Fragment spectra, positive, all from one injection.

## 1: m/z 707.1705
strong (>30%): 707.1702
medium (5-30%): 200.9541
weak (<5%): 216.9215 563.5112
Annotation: Reads as siloxane background ion. A better scan would help confirm this. (p = 0.93). RT 599 s.

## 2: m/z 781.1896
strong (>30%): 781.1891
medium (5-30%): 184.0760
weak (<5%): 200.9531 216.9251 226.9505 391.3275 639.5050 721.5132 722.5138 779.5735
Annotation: Reads as siloxane background ion. A better scan would help confirm this. (p = 0.93). RT 629 s.

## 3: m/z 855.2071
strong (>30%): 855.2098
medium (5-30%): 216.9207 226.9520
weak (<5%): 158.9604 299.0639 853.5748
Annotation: Reads as siloxane background ion. A better scan would help confirm this. (p = 0.93). RT 655 s.

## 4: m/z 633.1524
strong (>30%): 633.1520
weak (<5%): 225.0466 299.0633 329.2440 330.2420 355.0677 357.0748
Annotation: Reads as siloxane background ion. A better scan would help confirm this. (p = 0.93). RT 570 s.

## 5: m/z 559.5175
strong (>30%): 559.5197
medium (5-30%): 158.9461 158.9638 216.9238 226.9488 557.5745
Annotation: Reads as inorganic or metal-containing ion. (p = 0.65). RT 746 s.

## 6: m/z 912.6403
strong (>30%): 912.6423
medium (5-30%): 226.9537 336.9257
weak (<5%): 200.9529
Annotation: Tentative composition C48H91NNaO13+. A better scan would help confirm this. RT 640 s.

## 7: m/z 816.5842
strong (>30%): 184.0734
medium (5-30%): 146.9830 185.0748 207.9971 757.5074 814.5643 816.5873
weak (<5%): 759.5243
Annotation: Tentative composition C46H84NNaO7P+. (p = 0.85). RT 562 s.
Peaks:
  816.5873 = C46H84NNaO7P+ (precursor)
  759.5243 = C43H77NaO7P+ loss of C3H7N
  757.5074 = C43H75NaO7P+ loss of C3H9N
  207.9971 = C3H8NNaO6P+
  146.9830 = C4H4O4P+

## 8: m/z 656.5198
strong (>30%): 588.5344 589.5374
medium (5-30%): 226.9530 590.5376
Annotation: Reads as inorganic or metal-containing ion. (p = 0.80). RT 724 s.

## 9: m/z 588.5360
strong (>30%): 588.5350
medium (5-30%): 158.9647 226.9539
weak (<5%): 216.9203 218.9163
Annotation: Reads as inorganic or metal-containing ion. (p = 0.65). RT 722 s.

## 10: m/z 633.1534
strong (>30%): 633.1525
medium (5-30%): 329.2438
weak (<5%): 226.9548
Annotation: Reads as siloxane background ion. A better scan would help confirm this. (p = 0.90). RT 569 s.

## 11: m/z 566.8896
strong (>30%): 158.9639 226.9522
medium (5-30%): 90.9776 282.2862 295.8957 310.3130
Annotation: Reads as inorganic or metal-containing ion. (p = 0.80). RT 773 s.

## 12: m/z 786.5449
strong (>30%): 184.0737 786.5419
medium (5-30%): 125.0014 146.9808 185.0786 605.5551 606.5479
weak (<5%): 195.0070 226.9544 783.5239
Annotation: Tentative composition C46H77NO7P+. A better scan would help confirm this. (p = 0.65). RT 601 s.
Peaks:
  786.5419 = C46H77NO7P+ (precursor)
  605.5551 = C42H71NO+•

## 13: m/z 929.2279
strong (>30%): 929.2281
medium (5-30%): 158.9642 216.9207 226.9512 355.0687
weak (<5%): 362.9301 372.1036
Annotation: Reads as siloxane background ion. A better scan would help confirm this. (p = 0.93). RT 681 s.

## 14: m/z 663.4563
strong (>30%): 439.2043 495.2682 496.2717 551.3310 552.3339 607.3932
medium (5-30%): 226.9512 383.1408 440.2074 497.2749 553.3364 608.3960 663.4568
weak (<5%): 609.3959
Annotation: Likely Tris(2,4-di-tert-butylphenyl)phosphate, CC(C)(C)c1ccc(OP(=O)(Oc2ccc(C(C)(C)C)cc2C(C)(C)C)Oc2ccc(C(C)(C)C)cc2C(C)(C)C)c(C(C)(C)C)c1 (C42H63O4P, [M+H]+). RT 704 s.

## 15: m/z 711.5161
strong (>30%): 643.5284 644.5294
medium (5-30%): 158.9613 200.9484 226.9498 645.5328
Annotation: Ranked ion formulas (unconfirmed): C36H77N2O7P2+ (score 0.09, explains 92%). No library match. RT 755 s.

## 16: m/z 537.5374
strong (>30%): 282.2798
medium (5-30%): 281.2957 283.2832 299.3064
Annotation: [M+H]+ of C34H68N2O2; a weak lead is N-[2-(hexadecanoylamino)ethyl]hexadecanamide, CCCCCCCCCCCCCCCC(=O)NCCNC(=O)CCCCCCCCCCCCCCC or something close to it. (p = 0.68). RT 717 s.
Ranked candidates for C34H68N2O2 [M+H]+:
  N-[2-(hexadecanoylamino)ethyl]hexadecanamide, CCCCCCCCCCCCCCCC(=O)NCCNC(=O)CCCCCCCCCCCCCCC 0.68
  other 0.32
Peaks:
  299.3064 = C18H39N2O+
  282.2798 = C18H36NO+
  281.2957 = C18H37N2+

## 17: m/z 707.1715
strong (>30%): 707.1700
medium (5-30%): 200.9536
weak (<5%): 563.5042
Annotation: Reads as siloxane background ion. A better scan would help confirm this. (p = 0.93). RT 601 s.

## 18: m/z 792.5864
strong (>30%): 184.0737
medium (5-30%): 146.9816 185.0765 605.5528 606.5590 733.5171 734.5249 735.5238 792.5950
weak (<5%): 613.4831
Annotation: A weak lead: PC O-38:6, C46H82NO7P, [M+H]+. A better scan would help confirm this. (p = 0.59). RT 596 s.
Peaks:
  792.5950 = C46H83NO7P+ (precursor)
  733.5171 = C43H74O7P+ loss of C3H9N

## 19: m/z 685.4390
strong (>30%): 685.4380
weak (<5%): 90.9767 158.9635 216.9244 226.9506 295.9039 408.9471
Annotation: Tentative composition C42H63NaO4P+. This ion alone may not settle the call. RT 699 s.

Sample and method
Source given for the study: food metagenome
MS platform: maXis
Study design: Food and beverage samples (tea, coffee, tomato, meat, milk and yogurt) were profiled by untargeted LC-MS/MS as part of a FoodOmics class project. The design is mainly a survey of food types, with some time-course tomato samples.
Sample: material: beef; method: C18 reversed-phase UHPLC, maXis Impact, positive mode; extract: ethanol
Dataset: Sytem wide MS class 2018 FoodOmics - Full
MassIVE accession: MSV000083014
